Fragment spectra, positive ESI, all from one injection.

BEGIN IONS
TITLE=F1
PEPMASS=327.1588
133.0261 6
166.0782 4
183.0831 5
209.1023 4
213.0500 8
213.0860 9
226.0625 6
229.0502 5 C13H9O4+
229.0834 4
230.9238 4
239.0695 5 C15H11O3+
241.0499 26 C14H9O4+
241.0876 12 C15H13O3+
242.0502 6
256.0757 8
271.0965 100 C16H15O4+
272.0998 12
327.1561 76 C20H23O4+ precursor
END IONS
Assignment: C20H23O4+; most likely C20H22O4 as [M+H]+. No structure assigned. (p = 0.83). Elutes at 498 s.

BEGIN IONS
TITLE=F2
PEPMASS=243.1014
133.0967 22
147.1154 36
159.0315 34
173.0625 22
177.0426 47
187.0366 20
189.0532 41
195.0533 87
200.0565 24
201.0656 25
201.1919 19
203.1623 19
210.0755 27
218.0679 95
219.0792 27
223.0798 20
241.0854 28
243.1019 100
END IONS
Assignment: Ion formula probably C15H15O3+. A better scan would help confirm this. Some main peaks are unassigned, so the spectrum may be mixed. Elutes at 498 s.

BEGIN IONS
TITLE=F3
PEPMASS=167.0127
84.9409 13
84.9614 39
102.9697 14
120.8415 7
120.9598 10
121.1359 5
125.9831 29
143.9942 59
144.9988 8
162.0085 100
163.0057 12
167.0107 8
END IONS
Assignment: Reads as calcium adduct ion (CaC5H7N2O2+). (p = 0.86). Elutes at 499 s.

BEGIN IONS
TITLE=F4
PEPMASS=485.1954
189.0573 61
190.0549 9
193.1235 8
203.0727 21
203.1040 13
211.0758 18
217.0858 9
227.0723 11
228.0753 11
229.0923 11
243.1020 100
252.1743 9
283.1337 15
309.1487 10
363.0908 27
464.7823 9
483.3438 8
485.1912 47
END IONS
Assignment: Composition C30H29O6+; not identified further. A better scan would help confirm this. Elutes at 502 s.

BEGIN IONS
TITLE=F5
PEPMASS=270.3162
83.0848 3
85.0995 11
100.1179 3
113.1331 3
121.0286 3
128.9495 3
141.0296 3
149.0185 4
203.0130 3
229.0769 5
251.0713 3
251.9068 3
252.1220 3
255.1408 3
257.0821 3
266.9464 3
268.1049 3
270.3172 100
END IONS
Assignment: Ion formula probably C18H40N+. Elutes at 503 s.

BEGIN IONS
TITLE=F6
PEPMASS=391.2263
95.0857 14 C7H11+
107.0844 16 C8H11+
135.1142 25
175.0394 67 C10H7O3+
189.0482 14
213.0568 10
215.0708 28 C13H11O3+
216.0769 10
229.0854 12 C14H13O3+
239.0704 11 C15H11O3+
241.0855 100 C15H13O3+
255.1024 77 C16H15O3+
256.0986 10
267.1016 24 C17H15O3+
269.1233 10
281.1163 16 C18H17O3+
282.1139 10
391.2278 93 C26H31O3+ precursor
END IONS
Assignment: Ion formula probably C26H31O3+. A better scan would help confirm this. (p = 0.75). Elutes at 503 s.

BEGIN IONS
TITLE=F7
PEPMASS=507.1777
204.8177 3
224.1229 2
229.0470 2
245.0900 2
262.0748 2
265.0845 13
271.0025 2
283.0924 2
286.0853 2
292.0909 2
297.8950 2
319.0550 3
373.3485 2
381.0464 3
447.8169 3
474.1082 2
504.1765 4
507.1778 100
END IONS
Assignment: Ion formula probably C30H28NaO6+. A better scan would help confirm this. Elutes at 505 s.

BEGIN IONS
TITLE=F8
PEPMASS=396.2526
95.0850 5 C7H11+
120.0956 3
121.0275 14 C7H5O2+
150.0575 13
161.1330 9 C12H17+
163.1507 4
166.0497 100 C8H8NO3+
167.0539 8
172.0729 3
186.0936 3
234.1121 8 C13H16NO3+
271.0778 5
328.1920 9 C20H26NO3+
365.4480 3
382.0332 3
385.0600 3
385.1172 8
396.2546 93 C25H34NO3+ precursor
END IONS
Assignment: Ion formula probably C25H34NO3+. A better scan would help confirm this. (p = 0.88). Elutes at 506 s.

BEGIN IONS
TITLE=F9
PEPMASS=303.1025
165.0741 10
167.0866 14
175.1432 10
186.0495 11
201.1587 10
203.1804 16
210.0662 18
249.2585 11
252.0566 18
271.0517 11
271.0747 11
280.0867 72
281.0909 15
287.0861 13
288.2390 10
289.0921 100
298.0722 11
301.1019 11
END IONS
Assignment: Mass differences fit CH4O to 271.0747. No formula scored well. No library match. Elutes at 507 s.

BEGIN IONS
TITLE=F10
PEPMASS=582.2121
175.0390 11 C10H7O3+
229.0838 12 C14H13O3+
270.0727 25
271.0794 16 C12H15O7+
272.0648 11
286.0720 45 C15H12NO5+
287.0782 47
288.0904 10
299.0765 28 C13H15O8+
312.0874 38 C17H14NO5+
324.0883 11 C18H14NO5+
340.1274 11
402.1277 13 C31H16N+
514.1520 61 C29H24NO8+
515.1499 19 C33H23O6+
526.1495 85 C30H24NO8+
527.1526 34
582.2097 100 C34H32NO8+ precursor
END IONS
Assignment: Ion formula probably C34H32NO8+. (p = 0.60). Elutes at 510 s.

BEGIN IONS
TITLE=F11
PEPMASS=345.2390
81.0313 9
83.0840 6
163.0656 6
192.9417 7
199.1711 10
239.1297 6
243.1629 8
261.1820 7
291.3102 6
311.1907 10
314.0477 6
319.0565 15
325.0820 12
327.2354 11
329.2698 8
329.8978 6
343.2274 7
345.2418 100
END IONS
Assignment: Ion formula probably C22H33O3+. A better scan would help confirm this. Elutes at 512 s.

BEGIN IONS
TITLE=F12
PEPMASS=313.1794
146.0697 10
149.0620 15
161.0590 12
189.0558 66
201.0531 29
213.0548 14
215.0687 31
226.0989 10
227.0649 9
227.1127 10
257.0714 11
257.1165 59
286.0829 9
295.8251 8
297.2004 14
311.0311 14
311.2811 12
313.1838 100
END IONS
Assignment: Mass differences fit C4H8 to 257.1165. Tentative formulas, best first: C20H25O3+ (score 0.68, explains 47%). Under C20H25O3+: fragments: 257.1165 C16H17O3+, 215.0687 C13H11O3+, 213.0548 C13H9O3+, 201.0531 C12H9O3+, 189.0558 C11H9O3+, 161.0590 C10H9O2+. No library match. Elutes at 513 s.

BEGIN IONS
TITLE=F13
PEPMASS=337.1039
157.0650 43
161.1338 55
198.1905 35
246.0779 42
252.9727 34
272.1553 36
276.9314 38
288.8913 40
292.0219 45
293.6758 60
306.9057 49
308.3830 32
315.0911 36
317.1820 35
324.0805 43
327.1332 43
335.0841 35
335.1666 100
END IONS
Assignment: No formula scored well. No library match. Elutes at 515 s.

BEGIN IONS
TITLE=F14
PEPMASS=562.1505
229.0881 3
476.0775 6
478.0919 4 C28H16NO7+
489.0817 4
492.1256 3
502.1300 3 C31H20NO6+
503.1385 5
504.0992 4
505.1053 3
514.0967 6
515.0850 3
516.1410 5 C32H22NO6+
517.1489 6
529.1208 4
534.1553 28 C32H24NO7+
535.1586 8
544.1305 3
562.1523 100 C33H24NO8+ precursor
END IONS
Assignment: C33H24NO8+; most likely C33H23NO8 as [M+H]+. No structure assigned. A better scan would help confirm this. (p = 0.75). Elutes at 517 s.

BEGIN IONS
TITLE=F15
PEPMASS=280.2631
81.0705 10 C6H9+
83.0847 12 C6H11+
95.0841 16 C7H11+
97.1003 13 C7H13+
109.1009 10 C8H13+
114.0908 9 C6H12NO+
119.0847 7 C9H11+
123.1166 15 C9H15+
133.1022 13 C10H13+
137.1339 9
151.1511 7
165.1644 7 C12H21+
175.1460 7
245.2249 29 C18H29+
246.2283 8
263.2372 47 C18H31O+
264.2391 11
280.2637 100 C18H34NO+ precursor
END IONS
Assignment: Tentatively the lipid FA 18:2 amide (C18H33NO, [M+H]+). (p = 0.64). Elutes at 519 s.

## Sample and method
Source: Citrus sinensis
Instrument: maXis 4G
Preparation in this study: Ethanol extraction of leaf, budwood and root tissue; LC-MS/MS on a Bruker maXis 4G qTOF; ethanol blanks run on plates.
Material: Roots
Disease rating: 0.5
Extract: ethanol
Strain: Parson Brown scion
Setting: orchard grove
Genotype: rootstock Sour Orange
Study: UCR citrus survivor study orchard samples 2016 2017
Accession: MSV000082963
